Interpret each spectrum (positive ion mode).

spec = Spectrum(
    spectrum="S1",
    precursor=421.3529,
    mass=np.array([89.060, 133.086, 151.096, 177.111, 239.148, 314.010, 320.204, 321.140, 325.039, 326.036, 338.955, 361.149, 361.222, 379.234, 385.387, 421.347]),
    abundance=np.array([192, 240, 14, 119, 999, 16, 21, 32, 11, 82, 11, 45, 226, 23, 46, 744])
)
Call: Small ions: 89.060 C4H9O2+. Often a marker: 89.060 (polyethylene glycol unit); isomers are possible. Ranked ion formulas (unconfirmed): C23H49O6+ (55% of fragment height). Top candidate: [M+H]+ of C23H48O6. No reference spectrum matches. Retention time: 2.1 min.

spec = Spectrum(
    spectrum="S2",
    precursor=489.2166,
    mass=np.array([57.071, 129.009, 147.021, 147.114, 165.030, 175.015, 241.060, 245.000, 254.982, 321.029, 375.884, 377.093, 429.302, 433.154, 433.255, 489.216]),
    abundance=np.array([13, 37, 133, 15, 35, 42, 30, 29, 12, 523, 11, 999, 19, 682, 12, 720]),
    ion=["", "", "C5H8O3P+", "", "", "C6H8O4P+", "", "", "", "C11H15O7P2+", "", "C15H23O7P2+", "", "C19H31O7P2+ (loss of C4H8)", "", "precursor"]
)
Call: Best ion formula, uncertain: C23H39O7P2+. This ion alone may not settle the call. Estimated probability 0.68. Retention time: 2.1 min.

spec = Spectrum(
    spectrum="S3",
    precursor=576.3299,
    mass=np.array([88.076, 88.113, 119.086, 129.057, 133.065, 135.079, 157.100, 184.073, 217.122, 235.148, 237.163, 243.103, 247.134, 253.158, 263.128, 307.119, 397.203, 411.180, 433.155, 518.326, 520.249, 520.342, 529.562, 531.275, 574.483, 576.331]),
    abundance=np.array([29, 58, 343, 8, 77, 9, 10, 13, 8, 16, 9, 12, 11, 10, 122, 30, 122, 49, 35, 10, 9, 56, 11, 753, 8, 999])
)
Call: Precursor loses C2H7N to 531.275. Small ions: 119.086 C9H11+, 88.113 C5H14N+. Ranked ion formulas (unconfirmed): C28H51NO9P+ (92% of fragment height); C35H46NO6+ (96% of fragment height). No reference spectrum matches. Retention time: 2.1 min.

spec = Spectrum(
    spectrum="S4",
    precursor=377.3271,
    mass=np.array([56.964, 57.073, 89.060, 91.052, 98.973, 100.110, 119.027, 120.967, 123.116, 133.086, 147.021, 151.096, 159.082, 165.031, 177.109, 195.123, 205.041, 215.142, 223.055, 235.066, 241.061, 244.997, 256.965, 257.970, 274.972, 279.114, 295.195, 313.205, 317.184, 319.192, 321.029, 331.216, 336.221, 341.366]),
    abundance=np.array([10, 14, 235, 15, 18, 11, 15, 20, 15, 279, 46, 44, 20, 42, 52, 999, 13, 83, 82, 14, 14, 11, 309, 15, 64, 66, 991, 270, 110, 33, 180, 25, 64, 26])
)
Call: Best ion formula, uncertain: C21H45O5+. This scan alone may not settle the call. Retention time: 2.2 min.

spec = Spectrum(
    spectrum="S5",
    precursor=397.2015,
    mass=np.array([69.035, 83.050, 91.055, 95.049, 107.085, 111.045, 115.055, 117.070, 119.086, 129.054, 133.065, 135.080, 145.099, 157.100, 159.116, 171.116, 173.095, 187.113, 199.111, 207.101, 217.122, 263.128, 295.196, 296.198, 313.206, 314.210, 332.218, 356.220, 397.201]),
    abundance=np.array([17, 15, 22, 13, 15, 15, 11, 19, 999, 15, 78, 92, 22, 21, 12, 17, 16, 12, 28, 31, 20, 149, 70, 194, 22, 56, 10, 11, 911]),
    ion=["", "", "", "", "", "", "", "", "C9H11+", "", "C9H9O+", "C9H11O+", "", "", "", "", "", "", "", "", "", "C15H19O4+", "", "", "", "", "", "", "precursor"]
)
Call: Best ion formula, uncertain: C24H29O5+. Estimated probability 0.66. Retention time: 2.2 min.
Chance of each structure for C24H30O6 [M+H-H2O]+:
  Dimethyldibenzylidene sorbitol, Cc1ccc(C2OC3COC(c4ccc(C)c(C)c4)OC3C(C(O)CO)O2)cc1C 0.17
  not listed 0.83

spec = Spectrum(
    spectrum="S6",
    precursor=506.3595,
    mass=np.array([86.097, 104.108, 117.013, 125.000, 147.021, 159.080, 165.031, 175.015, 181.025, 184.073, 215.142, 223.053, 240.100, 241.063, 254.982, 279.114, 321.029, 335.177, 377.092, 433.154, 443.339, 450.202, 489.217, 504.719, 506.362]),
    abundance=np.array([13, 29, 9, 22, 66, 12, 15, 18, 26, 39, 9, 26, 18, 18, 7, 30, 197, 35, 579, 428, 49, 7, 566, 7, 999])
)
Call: Best ion formula, uncertain: C26H53NO6P+. Some main peaks are unassigned, so the spectrum may be mixed. Retention time: 2.2 min.

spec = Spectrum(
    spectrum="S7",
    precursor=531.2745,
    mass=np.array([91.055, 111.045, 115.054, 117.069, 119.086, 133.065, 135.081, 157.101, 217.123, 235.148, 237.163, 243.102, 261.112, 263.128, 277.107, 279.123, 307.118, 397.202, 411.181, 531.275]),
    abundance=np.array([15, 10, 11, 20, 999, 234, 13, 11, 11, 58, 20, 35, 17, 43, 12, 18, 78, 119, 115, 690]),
    ion=["", "", "", "", "C9H11+", "C9H9O+", "", "", "", "C18H19+", "", "", "", "C15H19O4+", "", "", "C16H19O6+", "C24H29O5+", "C24H27O6+", "precursor"]
)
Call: Best ion formula, uncertain: C33H39O6+. This ion alone may not settle the call. Estimated probability 0.64. Retention time: 2.2 min.

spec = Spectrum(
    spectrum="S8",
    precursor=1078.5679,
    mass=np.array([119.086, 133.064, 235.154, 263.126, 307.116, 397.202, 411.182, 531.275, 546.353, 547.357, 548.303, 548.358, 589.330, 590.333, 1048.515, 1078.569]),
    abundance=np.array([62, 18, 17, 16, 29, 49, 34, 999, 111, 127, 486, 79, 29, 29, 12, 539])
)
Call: Best ion formula, uncertain: C66H80NO12+. This ion alone may not settle the call. Some main peaks are unassigned, so the spectrum may be mixed. Retention time: 2.2 min.

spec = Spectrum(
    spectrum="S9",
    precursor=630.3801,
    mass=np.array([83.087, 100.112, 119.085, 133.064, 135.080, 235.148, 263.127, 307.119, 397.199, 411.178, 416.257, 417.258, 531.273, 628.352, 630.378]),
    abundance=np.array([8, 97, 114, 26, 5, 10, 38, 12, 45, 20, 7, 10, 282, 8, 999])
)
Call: Small ions: 119.085 C9H11+, 100.112 C6H14N+. Ranked ion formulas (unconfirmed): C39H52NO6+ (92% of fragment height). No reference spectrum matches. Retention time: 2.2 min.

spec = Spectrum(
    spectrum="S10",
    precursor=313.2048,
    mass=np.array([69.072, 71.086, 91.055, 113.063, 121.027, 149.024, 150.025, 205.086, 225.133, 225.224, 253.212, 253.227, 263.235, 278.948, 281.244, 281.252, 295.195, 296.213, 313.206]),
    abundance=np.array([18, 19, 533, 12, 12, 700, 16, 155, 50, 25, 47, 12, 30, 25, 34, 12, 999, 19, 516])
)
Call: Precursor loses H2O to 295.195. Small ions: 91.055 C7H7+. Often a marker: 91.055 (benzyl or tropylium); isomers are possible. Formula: undetermined. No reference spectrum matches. Retention time: 2.2 min.

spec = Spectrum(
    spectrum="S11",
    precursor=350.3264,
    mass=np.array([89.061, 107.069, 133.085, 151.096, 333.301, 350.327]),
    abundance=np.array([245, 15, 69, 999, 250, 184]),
    ion=["", "", "", "C6H15O4+", "C19H41O4+ (loss of NH3)", "precursor"]
)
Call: [M+NH4]+ of C19H40O4; a weak lead is 2-[2-(2-tridecoxyethoxy)ethoxy]ethanol, CCCCCCCCCCCCCOCCOCCOCCO or something close to it. Likely class: Organooxygen compounds. Estimated probability 0.51. Retention time: 2.2 min.
Chance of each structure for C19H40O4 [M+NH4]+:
  2-[2-(2-tridecoxyethoxy)ethoxy]ethanol, CCCCCCCCCCCCCOCCOCCOCCO 0.51
  not listed 0.49

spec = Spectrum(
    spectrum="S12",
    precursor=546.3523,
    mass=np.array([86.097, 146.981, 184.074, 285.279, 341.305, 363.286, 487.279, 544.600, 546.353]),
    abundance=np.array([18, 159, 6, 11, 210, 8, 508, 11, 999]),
    ion=["", "C2H5NaO4P+", "", "", "C21H41O3+", "", "C23H45NaO7P+ (loss of C3H9N)", "", "precursor"]
)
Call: Likely the lipid LPC 18:0 (C26H54NO7P, [M+Na]+). Estimated probability 0.74. Retention time: 2.3 min.

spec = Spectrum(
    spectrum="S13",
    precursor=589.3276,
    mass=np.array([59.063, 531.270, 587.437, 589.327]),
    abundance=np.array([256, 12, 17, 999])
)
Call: Best ion formula, uncertain: C35H45N2O6+. This ion alone may not settle the call. Retention time: 2.3 min.

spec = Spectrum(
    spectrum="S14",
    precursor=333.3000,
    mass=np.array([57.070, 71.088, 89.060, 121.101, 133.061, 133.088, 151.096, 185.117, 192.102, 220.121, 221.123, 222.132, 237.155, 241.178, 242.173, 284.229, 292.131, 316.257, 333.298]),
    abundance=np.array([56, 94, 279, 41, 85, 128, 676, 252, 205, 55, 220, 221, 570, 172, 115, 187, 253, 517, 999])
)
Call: C19H41O4+; most likely C19H40O4 as [M+H]+. No structure assigned. Retention time: 2.3 min.

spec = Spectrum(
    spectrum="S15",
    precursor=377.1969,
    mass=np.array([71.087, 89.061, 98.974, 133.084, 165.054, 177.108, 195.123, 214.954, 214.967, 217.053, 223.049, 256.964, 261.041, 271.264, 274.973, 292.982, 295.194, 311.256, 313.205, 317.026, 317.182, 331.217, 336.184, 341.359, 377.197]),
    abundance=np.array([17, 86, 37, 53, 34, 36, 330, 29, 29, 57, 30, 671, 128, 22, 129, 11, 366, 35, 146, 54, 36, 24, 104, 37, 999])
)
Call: Best ion formula, uncertain: C16H34NaO6S+. This spectrum alone may not be enough to confirm it. Retention time: 2.3 min.

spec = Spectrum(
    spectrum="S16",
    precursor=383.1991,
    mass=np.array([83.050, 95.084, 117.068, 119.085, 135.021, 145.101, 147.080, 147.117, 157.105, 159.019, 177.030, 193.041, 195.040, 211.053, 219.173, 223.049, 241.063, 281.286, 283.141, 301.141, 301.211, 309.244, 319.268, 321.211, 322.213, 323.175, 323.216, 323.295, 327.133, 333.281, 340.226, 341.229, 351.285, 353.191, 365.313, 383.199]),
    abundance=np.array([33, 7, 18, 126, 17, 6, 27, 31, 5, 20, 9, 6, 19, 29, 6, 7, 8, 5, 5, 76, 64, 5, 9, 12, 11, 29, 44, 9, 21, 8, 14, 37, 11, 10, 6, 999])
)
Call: Small ions: 147.117 C11H15+, 119.085 C9H11+, 83.050 C5H7O+. Formula: undetermined. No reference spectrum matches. Retention time: 2.3 min.

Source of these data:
Species: Ovis aries
Study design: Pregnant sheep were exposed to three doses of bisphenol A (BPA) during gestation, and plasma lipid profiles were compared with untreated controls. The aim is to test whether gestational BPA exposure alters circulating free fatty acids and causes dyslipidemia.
Run details: material: plasma; dose: low; treatment: gestational BPA
Data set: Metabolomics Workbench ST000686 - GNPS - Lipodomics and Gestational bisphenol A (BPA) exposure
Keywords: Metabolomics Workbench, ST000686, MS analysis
